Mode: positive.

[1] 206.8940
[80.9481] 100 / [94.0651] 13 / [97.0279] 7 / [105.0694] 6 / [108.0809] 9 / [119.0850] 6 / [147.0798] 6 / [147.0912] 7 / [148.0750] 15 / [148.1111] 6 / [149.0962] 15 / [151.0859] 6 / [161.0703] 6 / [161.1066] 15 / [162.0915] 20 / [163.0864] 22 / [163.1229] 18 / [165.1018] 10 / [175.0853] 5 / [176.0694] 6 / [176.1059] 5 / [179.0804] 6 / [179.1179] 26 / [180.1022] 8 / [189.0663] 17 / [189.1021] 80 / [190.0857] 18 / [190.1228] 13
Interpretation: Reads as salt cluster ion (CHO2Cl2Na4+). A better scan would help confirm this. Estimated probability 0.93. Observed at 0.6 min.

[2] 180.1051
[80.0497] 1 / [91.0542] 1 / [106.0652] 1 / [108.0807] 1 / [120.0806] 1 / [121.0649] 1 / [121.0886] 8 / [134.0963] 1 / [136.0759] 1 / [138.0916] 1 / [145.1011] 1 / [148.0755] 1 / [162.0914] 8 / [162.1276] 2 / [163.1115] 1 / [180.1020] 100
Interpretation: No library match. No confident formula. Observed at 0.6 min.

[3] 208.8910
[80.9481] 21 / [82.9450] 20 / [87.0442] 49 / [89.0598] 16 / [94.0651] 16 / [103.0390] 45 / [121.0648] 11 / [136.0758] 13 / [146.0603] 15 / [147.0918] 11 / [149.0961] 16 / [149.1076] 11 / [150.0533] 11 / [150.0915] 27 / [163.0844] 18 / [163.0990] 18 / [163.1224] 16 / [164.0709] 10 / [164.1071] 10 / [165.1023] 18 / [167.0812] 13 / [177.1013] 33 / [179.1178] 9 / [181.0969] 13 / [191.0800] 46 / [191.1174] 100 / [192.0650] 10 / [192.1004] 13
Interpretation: Reads as inorganic or metal-containing ion. A better scan would help confirm this. Estimated probability 0.78. Observed at 0.7 min.

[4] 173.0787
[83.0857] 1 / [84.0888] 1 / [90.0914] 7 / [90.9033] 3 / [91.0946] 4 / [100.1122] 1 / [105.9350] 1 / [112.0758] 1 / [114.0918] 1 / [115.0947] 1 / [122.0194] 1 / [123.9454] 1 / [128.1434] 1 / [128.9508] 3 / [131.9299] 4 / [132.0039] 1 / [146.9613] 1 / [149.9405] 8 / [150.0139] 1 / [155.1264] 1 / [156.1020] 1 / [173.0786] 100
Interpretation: Reads as inorganic or metal-containing ion. A better scan would help confirm this. Estimated probability 0.78. Observed at 0.7 min.

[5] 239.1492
[84.0809] 5 / [89.0598] 100 = C4H9O2+ (piece *CCOCCO) / [115.0390] 3 / [128.1434] 7 / [133.0859] 42 = C6H13O3+ (piece *CCOCCOCCO) / [151.0966] 3 / [177.1130] 3 / [193.0978] 2 / [195.1238] 3 / [221.0921] 4 / [221.1272] 3
Interpretation: Likely pentaethylene glycol, OCCOCCOCCOCCOCCO (C10H22O6, [M+H]+). Estimated probability 0.84. Observed at 0.7 min.
Candidates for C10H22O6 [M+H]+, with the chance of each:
  pentaethylene glycol, OCCOCCOCCOCCOCCO (84%)
  something else (16%)

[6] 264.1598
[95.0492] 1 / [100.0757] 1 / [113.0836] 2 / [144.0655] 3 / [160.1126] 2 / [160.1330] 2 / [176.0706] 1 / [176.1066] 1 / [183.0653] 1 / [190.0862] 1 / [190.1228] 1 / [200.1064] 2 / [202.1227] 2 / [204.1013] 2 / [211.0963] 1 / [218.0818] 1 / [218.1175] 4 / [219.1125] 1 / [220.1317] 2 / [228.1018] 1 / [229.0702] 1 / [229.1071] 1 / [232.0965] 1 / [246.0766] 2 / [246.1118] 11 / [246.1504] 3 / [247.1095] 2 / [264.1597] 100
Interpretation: Composition C15H22NO3+; not identified further. Observed at 0.7 min.

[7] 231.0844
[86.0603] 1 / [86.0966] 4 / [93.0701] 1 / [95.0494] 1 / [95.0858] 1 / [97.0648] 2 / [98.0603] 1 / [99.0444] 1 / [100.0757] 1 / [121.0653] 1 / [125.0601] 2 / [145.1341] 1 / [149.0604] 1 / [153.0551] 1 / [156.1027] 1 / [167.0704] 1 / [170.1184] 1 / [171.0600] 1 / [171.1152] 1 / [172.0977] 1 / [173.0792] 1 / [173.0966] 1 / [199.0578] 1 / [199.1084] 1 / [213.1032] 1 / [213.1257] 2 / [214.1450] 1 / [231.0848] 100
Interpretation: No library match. No confident formula. Precursor loses CH4O to 199.0578. Low-mass fragments fit 121.0653 C8H9O+, 100.0757 C5H10NO+, 98.0603 C5H8NO+, 97.0648 C6H9O+, 95.0494 C6H7O+, 93.0701 C7H9+, 86.0603 C4H8NO+. Observed at 0.7 min.

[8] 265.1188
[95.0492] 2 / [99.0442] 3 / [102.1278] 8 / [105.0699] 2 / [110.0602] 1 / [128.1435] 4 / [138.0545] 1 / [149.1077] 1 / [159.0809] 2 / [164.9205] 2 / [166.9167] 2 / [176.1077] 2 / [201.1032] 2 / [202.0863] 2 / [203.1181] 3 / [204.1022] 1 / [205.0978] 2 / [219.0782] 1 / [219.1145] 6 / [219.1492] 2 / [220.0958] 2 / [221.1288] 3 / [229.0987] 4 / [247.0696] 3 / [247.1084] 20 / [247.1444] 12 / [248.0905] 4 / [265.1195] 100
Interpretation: Ion formula probably C13H17N2O4+. Observed at 0.7 min.

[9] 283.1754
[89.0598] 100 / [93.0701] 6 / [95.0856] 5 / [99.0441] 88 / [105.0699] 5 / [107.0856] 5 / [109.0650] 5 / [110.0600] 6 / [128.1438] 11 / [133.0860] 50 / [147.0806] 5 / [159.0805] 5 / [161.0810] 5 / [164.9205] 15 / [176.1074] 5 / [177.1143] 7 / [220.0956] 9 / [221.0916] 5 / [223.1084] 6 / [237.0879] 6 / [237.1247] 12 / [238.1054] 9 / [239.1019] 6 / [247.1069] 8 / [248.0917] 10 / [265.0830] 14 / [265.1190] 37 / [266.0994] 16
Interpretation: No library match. No confident formula. Low-mass fragments fit 133.0860 C6H13O3+, 128.1438 C8H18N+, 110.0600 C6H8NO+, 89.0598 C4H9O2+. Observed at 0.7 min.

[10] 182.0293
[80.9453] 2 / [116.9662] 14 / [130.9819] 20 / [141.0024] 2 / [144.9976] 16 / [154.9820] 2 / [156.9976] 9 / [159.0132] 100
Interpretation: Reads as inorganic or metal-containing ion. A better scan would help confirm this. Estimated probability 0.78. Observed at 0.8 min.

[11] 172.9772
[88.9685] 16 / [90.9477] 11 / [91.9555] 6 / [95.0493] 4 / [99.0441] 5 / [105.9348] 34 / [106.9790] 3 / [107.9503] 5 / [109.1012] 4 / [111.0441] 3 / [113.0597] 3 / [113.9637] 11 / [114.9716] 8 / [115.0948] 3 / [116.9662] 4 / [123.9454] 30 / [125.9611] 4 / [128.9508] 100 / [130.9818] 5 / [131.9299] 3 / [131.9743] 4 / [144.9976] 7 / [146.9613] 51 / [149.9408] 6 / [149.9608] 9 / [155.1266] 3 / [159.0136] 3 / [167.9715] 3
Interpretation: Reads as inorganic or metal-containing ion. Estimated probability 0.80. Observed at 0.9 min.

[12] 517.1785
[84.0445] 54 = C4H6NO+ / [102.0550] 35 = C4H8NO2+ / [122.0600] 14 = C7H8NO+ / [129.0659] 6 = C5H9N2O2+ / [130.0499] 100 = C5H8NO3+ / [147.0764] 33 = C5H11N2O3+ / [148.0607] 5 = C5H10NO4+ / [150.0549] 28 = C8H8NO2+ / [168.0656] 88 = C8H10NO3+ / [195.0766] 25 = C9H11N2O3+ / [196.0604] 42 = C9H10NO4+ / [213.0869] 50 = C9H13N2O4+ / [214.0707] 10 = C9H12NO5+ / [241.0822] 53 = C10H13N2O5+ / [258.1092] 7 = C10H16N3O5+ / [259.0927] 62 = C10H15N2O6+ / [276.1190] 9 = C10H18N3O6+ / [297.1086] 7 = C13H17N2O6+ / [324.1193] 7 = C14H18N3O6+ / [325.1035] 16 = C14H17N2O7+ / [342.1291] 13 = C14H20N3O7+ / [370.1232] 5 / [388.1342] 12 = C15H22N3O9+ / [408.1419] 5 / [453.1633] 18 / [454.1468] 10 = C19H24N3O10+ (loss of CH5NO2) / [471.1717] 30 = C19H27N4O10+ (loss of CH2O2) / [499.1682] 12 = C20H27N4O11+ (loss of H2O)
Interpretation: Ion formula probably C20H29N4O12+. Estimated probability 0.80. Observed at 0.9 min.

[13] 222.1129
[87.0440] 1 = C4H7O2+ / [88.0756] 1 = C4H10NO+ / [95.0489] 1 = C6H7O+ / [98.0963] 2 = C6H12N+ / [99.0436] 1 = C5H7O2+ / [111.0439] 1 = C6H7O2+ / [112.0754] 1 = C6H10NO+ / [116.1067] 1 / [119.0490] 1 = C8H7O+ / [126.0545] 1 = C6H8NO2+ (loss of C6H8O) / [136.0620] 2 / [136.0754] 1 = C8H10NO+ (loss of C4H6O2) / [138.0543] 1 = C7H8NO2+ (loss of C5H8O) / [160.1117] 1 = C11H14N+ (loss of CH2O3) / [160.1328] 1 / [162.0909] 2 = C10H12NO+ (loss of C2H4O2) / [176.0699] 1 = C10H10NO2+ (loss of C2H6O) / [176.1057] 2 / [178.0854] 2 / [178.1221] 2 = C11H16NO+ (loss of CO2) / [180.0650] 1 = C9H10NO3+ (loss of C3H6) / [180.1129] 1 / [190.1068] 1 / [194.0805] 1 = C10H12NO3+ (loss of C2H4) / [204.0652] 2 / [204.1014] 8 = C12H14NO2+ (loss of H2O) / [204.1385] 1 / [222.1121] 100 = C12H16NO3+ precursor
Interpretation: Ion formula probably C12H16NO3+. Estimated probability 0.67. Observed at 0.9 min.

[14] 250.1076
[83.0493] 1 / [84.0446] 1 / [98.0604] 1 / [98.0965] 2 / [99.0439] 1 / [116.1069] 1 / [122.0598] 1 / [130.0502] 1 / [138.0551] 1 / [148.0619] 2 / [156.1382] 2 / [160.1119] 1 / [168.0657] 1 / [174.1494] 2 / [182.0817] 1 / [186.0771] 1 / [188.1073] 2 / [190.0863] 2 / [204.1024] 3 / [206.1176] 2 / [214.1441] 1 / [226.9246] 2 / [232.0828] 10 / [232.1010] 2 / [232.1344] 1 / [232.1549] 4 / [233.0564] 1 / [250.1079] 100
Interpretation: Composition C13H16NO4+; not identified further. A better scan would help confirm this. Observed at 0.9 min.

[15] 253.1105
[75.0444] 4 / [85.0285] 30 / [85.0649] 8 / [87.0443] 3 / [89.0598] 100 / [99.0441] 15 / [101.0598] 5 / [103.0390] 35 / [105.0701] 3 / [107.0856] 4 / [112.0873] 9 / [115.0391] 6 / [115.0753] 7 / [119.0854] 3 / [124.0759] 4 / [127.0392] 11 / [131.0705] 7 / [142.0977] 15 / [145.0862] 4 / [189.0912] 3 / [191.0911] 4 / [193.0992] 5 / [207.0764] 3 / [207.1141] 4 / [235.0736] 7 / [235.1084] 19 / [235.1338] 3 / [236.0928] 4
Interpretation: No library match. Formula candidates: C10H21O5S+ 0.13. Low-mass fragments fit 142.0977 C6H12N3O+, 131.0705 C6H11O3+, 115.0753 C6H11O2+, 112.0873 C5H10N3+, 103.0390 C4H7O3+, 101.0598 C5H9O2+, 89.0598 C4H9O2+, 85.0649 C5H9O+. Observed at 0.9 min.

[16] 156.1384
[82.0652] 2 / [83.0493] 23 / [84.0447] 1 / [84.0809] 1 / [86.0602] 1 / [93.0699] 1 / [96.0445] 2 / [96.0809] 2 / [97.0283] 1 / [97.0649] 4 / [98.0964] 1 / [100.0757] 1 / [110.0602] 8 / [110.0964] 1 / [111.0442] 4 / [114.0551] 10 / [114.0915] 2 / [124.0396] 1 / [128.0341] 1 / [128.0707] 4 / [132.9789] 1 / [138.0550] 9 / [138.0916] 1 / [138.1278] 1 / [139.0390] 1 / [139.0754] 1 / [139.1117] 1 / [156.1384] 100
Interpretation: C9H18NO+; most likely C9H17NO as [M+H]+. No structure assigned. Observed at 0.9 min.

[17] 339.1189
[135.0805] 5 = C9H11O+ / [136.0620] 6 / [138.0552] 5 = C7H8NO2+ / [145.1015] 5 = C11H13+ / [165.0910] 5 = C10H13O2+ / [168.0656] 5 = C8H10NO3+ / [189.0910] 5 = C12H13O2+ / [204.0656] 4 = C11H10NO3+ / [204.1019] 5 = C12H14NO2+ / [232.0968] 6 = C13H14NO3+ / [247.1065] 5 / [258.0764] 5 = C14H12NO4+ (loss of CH7NO3) / [275.1020] 12 = C14H15N2O4+ (loss of CH2O2 + H2O) / [275.1368] 6 / [276.0857] 5 / [277.1195] 9 / [293.1133] 15 = C14H17N2O5+ (loss of CH2O2) / [294.0565] 5 / [294.0980] 4 = C14H16NO6+ (loss of CH3NO) / [295.1309] 6 / [303.0977] 14 = C15H15N2O5+ (loss of 2 H2O) / [303.1338] 8 / [321.0706] 8 / [321.1090] 47 = C15H17N2O6+ (loss of H2O) / [321.1454] 12 / [322.0960] 11 / [322.1380] 7 / [339.1197] 100 = C15H19N2O7+ precursor
Interpretation: C15H19N2O7+; most likely C15H18N2O7 as [M+H]+. No structure assigned. Estimated probability 0.85. Observed at 1.0 min.

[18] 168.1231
[89.0598] 100 = C4H9O2+ (piece *CCOCCO) / [107.0703] 5 = C4H11O3+ (piece *OCCOCCO) / [126.0550] 8 / [130.9819] 9 / [133.0859] 13 = C6H13O3+ (loss of H2O + NH3) / [136.0757] 3 / [140.0708] 3 / [144.9975] 17 / [150.0550] 2 / [150.0912] 4 / [151.0966] 51 = C6H15O4+ (loss of NH3) / [168.1218] 2 = C6H18NO4+ precursor
Interpretation: Likely Triethylene glycol, OCCOCCOCCO (C6H14O4, [M+NH4]+). Estimated probability 0.80. Observed at 1.0 min.
Candidates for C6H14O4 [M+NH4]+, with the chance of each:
  Triethylene glycol, OCCOCCOCCO (80%)
  something else (20%)

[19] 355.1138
[152.0712] 10 = C8H10NO2+ / [164.0712] 9 = C9H10NO2+ / [187.1090] 10 / [202.0871] 9 = C12H12NO2+ / [206.0814] 9 = C11H12NO3+ / [220.0975] 12 = C12H14NO3+ / [247.1084] 14 = C13H15N2O3+ / [248.0934] 10 / [263.1032] 11 = C13H15N2O4+ (loss of C2H4O4) / [265.1199] 9 / [273.0861] 10 / [274.0713] 9 = C14H12NO5+ (loss of CH7NO3) / [275.1041] 13 / [277.0820] 10 = C13H13N2O5+ (loss of C2H6O3) / [291.0981] 28 = C14H15N2O5+ (loss of CH2O2 + H2O) / [292.0838] 11 / [293.1136] 15 = C14H17N2O5+ (loss of CH2O3) / [309.1078] 22 = C14H17N2O6+ (loss of CH2O2) / [310.0941] 8 / [319.0937] 42 / [319.1298] 12 / [320.0807] 13 / [320.1197] 13 / [337.1041] 93 = C15H17N2O7+ (loss of H2O) / [337.1413] 29 / [338.0873] 18 = C15H16NO8+ (loss of NH3) / [338.1337] 18 / [355.1143] 100 = C15H19N2O8+ precursor
Interpretation: C15H19N2O8+; most likely C15H18N2O8 as [M+H]+. No structure assigned. Estimated probability 0.87. Observed at 1.0 min.

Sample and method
Source given for the study: environmental samples
Instrument: Q Exactive
Study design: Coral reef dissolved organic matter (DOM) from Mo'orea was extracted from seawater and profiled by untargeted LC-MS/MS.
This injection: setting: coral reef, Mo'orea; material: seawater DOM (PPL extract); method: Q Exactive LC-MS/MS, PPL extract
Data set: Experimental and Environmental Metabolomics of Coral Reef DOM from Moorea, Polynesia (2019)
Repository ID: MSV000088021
